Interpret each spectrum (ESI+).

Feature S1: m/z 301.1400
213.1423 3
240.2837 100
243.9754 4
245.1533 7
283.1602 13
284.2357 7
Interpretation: The ion is C16H22NaO4+. This ion alone may not settle the call. RT 10.3 min.

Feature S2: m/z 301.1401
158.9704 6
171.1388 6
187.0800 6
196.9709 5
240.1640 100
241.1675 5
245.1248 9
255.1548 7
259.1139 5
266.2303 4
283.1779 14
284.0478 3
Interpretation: The ion is C16H22NaO4+. This ion alone may not settle the call. RT 10.4 min.

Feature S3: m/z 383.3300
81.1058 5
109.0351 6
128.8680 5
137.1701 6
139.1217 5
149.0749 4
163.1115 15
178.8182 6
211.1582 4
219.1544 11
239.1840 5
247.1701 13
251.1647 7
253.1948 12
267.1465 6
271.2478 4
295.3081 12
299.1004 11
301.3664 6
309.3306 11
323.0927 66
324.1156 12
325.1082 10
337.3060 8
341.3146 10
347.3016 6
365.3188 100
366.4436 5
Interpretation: Precursor loses H2O to 365.3188, C2H2O3 to 309.3306. RT 10.7 min.

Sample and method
Instrument: LTQ Velos ETD
Study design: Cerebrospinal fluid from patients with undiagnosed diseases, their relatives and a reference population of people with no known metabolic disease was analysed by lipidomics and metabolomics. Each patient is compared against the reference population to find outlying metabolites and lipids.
Run type: blank
Method: LC-MS/MS lipidomics, positive mode
Dataset: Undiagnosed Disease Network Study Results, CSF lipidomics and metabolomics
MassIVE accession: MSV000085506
